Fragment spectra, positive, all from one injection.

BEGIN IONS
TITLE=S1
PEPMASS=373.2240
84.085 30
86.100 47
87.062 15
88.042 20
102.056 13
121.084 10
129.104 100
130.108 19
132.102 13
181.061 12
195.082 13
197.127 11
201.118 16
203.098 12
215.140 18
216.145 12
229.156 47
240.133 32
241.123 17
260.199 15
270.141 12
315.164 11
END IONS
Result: Fragments with one fitting formula: 121.084 C5H13O3+, 102.056 C4H8NO2+. No formula scored well. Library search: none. RT 167 s.

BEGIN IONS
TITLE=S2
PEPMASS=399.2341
86.101 14
110.075 47
115.092 14
120.082 39 C8H10N+
129.104 24 C6H13N2O+
132.100 11
136.076 19 C8H10NO+
141.105 16
166.063 11 C12H8N+
186.078 13
197.102 14 C8H13N4O2+
201.123 23 C9H17N2O3+ (loss of C8H14N4O2)
209.093 16
229.155 11 C11H21N2O3+ (loss of C6H10N4O2)
251.117 23
268.140 17 C11H18N5O3+ (loss of C6H13NO2)
271.187 11
286.147 100 C11H20N5O4+ (loss of C6H11NO)
287.153 16
322.105 11
346.229 12
399.234 55 C17H31N6O5+ (precursor)
END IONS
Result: Ion C17H31N6O5+, likely [M+H]+ of C17H30N6O5; structure open. A better scan would help confirm this. Estimated probability 0.77. RT 169 s.

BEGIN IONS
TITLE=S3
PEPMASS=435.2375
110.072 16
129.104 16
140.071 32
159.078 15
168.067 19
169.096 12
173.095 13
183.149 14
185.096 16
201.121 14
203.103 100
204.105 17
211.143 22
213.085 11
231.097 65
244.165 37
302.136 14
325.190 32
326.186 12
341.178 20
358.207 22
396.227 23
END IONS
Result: Probably not a sample metabolite as such: magnesium adduct ion, MgC15H38N3O8Na+. Estimated probability 0.59. RT 163 s.

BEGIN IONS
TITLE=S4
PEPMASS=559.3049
101.075 26
110.077 55
115.089 22
120.082 18 C8H10N+
132.104 26
173.093 28 C7H13N2O3+
185.092 20 C8H13N2O3+
199.091 74
199.180 18 C11H23N2O+
200.096 22
201.122 100 C9H17N2O3+
202.124 22
215.138 24 C10H19N2O3+
223.153 24
227.093 44
229.115 31 C5H17N4O6+
243.140 21
313.186 23
356.128 75
357.173 25
359.198 22 C13H31N2O9+
427.163 29
END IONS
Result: Best ion formula, uncertain: C24H43N6O9+. A better scan would help confirm this. Estimated probability 0.67. RT 193 s.

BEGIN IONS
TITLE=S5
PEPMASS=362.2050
82.070 9
86.102 15
102.044 10
103.057 18
110.072 15 C5H8N3+
113.114 11
120.082 100 C8H10N+
121.088 16
129.103 28 C6H13N2O+
141.100 14 C7H13N2O+
156.101 21 C8H14NO2+
157.108 14
164.093 8 C6H14NO4+ (loss of C13H14N2)
166.097 12 C8H12N3O+ (loss of C11H16O3)
170.059 16 C11H8NO+ (loss of C8H20N2O3)
175.088 9 C10H11N2O+ (loss of C9H17NO3)
201.125 17
202.125 11 C13H16NO+ (loss of C6H12N2O3)
215.139 40 C10H19N2O3+ (loss of C9H9NO)
234.134 9
235.114 9
314.111 10
END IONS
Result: Ion C19H28N3O4+, likely [M+H]+ of C19H27N3O4; structure open. A better scan would help confirm this. Estimated probability 0.75. RT 198 s.
Possible structures (probability): Phe-Pro-Val, CC(C)C(NC(=O)C1CCCN1C(=O)C(N)Cc1ccccc1)C(=O)O as [M+H]+: 11%; Phe-Ile-Thr, CCC(C)C(NC(=O)C(N)Cc1ccccc1)C(=O)NC(C(=O)O)C(C)O as [M+H-H2O]+: 3%; other: 86%

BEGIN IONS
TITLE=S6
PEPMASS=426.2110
102.059 24
110.074 31
129.068 18 C10H9+
129.103 54 C6H13N2O+
136.076 22 C8H10NO+
147.114 36 C6H15N2O2+
166.086 21 C9H12NO2+
181.060 43 C8H9N2O3+
199.069 40
201.122 22 C9H17N2O3+
215.140 37 C10H19N2O3+
217.083 57
218.084 32
226.154 36 C11H20N3O2+
237.121 36 C12H17N2O3+ (loss of C10H11N3O)
244.167 100
245.078 29 C14H13O4+ (loss of C8H15N5)
245.169 43
265.117 20 C13H17N2O4+ (loss of C9H11N3)
328.116 23
343.238 38
346.119 16
END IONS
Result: Best ion formula, uncertain: C22H28N5O4+. A better scan would help confirm this. Estimated probability 0.63. RT 169 s.

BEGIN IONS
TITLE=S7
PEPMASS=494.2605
84.049 32
86.101 24
110.076 75
120.084 45
129.067 24 C5H9N2O2+
129.106 23
141.106 34
143.081 31 C6H11N2O2+
155.081 22 C7H11N2O2+
156.079 100 C11H10N+
166.088 26
183.112 22 C9H15N2O2+
188.101 22 C7H14N3O3+
200.137 29 C9H18N3O2+
211.112 19 C15H15O+
216.095 22
223.155 22
228.131 20
230.117 24 C14H16NO2+
267.136 30
269.160 24
363.163 34 C17H23N4O5+ (loss of C6H13NO2)
END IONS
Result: Best ion formula, uncertain: C23H36N5O7+. A better scan would help confirm this. Estimated probability 0.75. RT 191 s.

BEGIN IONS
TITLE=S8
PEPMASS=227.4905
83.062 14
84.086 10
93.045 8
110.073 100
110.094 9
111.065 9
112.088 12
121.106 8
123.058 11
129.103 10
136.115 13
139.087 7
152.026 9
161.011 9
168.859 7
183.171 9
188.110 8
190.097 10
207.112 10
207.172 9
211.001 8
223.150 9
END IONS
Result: No formula scored well. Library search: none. RT 156 s.

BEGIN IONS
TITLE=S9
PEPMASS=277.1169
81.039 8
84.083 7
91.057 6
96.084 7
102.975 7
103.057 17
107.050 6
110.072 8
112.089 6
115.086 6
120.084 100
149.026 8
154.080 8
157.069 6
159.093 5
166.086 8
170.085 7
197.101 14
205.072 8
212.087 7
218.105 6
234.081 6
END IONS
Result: Best ion formula, uncertain: C14H17N2O4+. A better scan would help confirm this. Much of the strong signal is not assigned to this ion. RT 196 s.

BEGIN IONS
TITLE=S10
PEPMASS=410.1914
84.084 4
86.100 5
91.057 5
129.104 9
132.107 5
136.076 16 C8H10NO+
141.104 7
165.052 7 C4H9N2O5+
166.061 7 C7H8N3O2+
182.080 16 C9H12NO3+
183.116 10 C14H15+
187.110 7 C13H15O+
195.112 5 C10H15N2O2+
197.127 15 C10H17N2O2+
201.123 100 C9H17N2O3+
202.129 9
205.095 4
229.119 13 C10H17N2O4+ (loss of C9H11NO3)
229.162 5
235.119 11 C10H19O6+ (loss of C9H9N3O)
251.105 5 C17H15O2+ (loss of C2H13N3O5)
323.129 5
END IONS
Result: Best ion formula, uncertain: C19H28N3O7+. Estimated probability 0.58. RT 182 s.
Possible structures for C19H27N3O7 [M+H]+ (probability): Asp-Ile-Tyr, CCC(C)C(NC(=O)C(N)CC(=O)O)C(=O)NC(Cc1ccc(O)cc1)C(=O)O: 20%; Asp-Leu-Tyr, CC(C)CC(NC(=O)C(N)CC(=O)O)C(=O)NC(Cc1ccc(O)cc1)C(=O)O: 11%; Leu-Asp-Tyr, CC(C)CC(N)C(=O)NC(CC(=O)O)C(=O)NC(Cc1ccc(O)cc1)C(=O)O: 6%; Val-Glu-Tyr, CC(C)C(N)C(=O)NC(CCC(=O)O)C(=O)NC(Cc1ccc(O)cc1)C(=O)O: 4%; Glu-Val-Tyr, CC(C)C(NC(=O)C(N)CCC(=O)O)C(=O)NC(Cc1ccc(O)cc1)C(=O)O: 3%; other: 56%

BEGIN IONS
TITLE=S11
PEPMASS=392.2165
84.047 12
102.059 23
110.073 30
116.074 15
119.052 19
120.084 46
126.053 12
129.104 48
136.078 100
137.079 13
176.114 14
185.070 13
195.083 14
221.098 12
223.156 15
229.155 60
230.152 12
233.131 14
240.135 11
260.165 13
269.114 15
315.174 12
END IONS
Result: Best ion formula, uncertain: C20H30N3O5+. A better scan would help confirm this. RT 186 s.

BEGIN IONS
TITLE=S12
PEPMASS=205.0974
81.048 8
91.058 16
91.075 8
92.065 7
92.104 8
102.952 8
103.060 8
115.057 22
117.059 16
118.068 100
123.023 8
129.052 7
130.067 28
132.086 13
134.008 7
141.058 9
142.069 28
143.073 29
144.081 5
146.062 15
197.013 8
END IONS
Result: Ion formula C11H13N2O2+; adduct and structure open. A better scan would help confirm this. Much of the strong signal is not assigned to this ion. RT 106 s.

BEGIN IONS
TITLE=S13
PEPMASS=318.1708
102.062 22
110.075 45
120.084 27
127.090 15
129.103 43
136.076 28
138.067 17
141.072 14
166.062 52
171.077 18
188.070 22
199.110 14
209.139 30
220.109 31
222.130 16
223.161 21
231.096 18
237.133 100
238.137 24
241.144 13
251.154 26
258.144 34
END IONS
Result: Best ion formula, uncertain: C18H24NO4+. RT 162 s.

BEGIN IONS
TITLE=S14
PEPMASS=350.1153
79.059 21
84.086 14
86.102 31
99.093 13 C5H11N2+
106.068 100 C4H12NS+
110.074 60
114.005 22
114.039 32
118.067 55
120.080 16 C8H10N+
121.014 24
129.103 23 C6H13N2O+
136.078 19 C5H14NOS+
141.102 12 C7H13N2O+
142.033 13 C6H8NOS+
146.060 16 C9H8NO+
158.094 18
160.041 20 C6H10NO2S+ (loss of C10H10N2O2)
164.058 11
166.102 16
187.108 14 C8H15N2O3+ (loss of C8H5NOS)
190.060 10 C9H8N3O2+ (loss of C7H12O2S)
END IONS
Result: Tentatively Ampicillin, CC1(C)SC2C(NC(=O)C(N)c3ccccc3)C(=O)N2C1C(=O)O or a related isomer (C16H19N3O4S, [M+H]+). Class: Lactams. Estimated probability 0.58. RT 173 s.
Possible structures for C16H19N3O4S [M+H]+ (probability): Ampicillin, CC1(C)SC2C(NC(=O)C(N)c3ccccc3)C(=O)N2C1C(=O)O: 58%; other: 42%

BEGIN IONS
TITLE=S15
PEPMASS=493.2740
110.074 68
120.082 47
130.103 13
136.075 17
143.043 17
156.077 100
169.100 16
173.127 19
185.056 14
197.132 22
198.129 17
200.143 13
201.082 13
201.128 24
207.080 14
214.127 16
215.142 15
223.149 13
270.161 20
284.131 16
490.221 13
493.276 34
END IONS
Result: Fragments with one fitting formula: 143.043 C5H7N2O3+. No formula scored well. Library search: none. RT 196 s.

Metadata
Organism or sample type: Homo sapiens
MS platform: maXis
Preparation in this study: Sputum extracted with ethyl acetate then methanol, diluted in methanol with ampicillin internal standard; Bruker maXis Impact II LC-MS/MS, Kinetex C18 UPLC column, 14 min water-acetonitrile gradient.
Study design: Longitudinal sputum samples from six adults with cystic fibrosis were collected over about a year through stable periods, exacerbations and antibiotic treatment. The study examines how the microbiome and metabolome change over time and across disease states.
Extract: ethyl acetate and methanol
Method: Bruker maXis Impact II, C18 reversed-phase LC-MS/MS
Material: sputum
Clinical group: cystic fibrosis
Data set: Longitudinal CF Sputum Samples
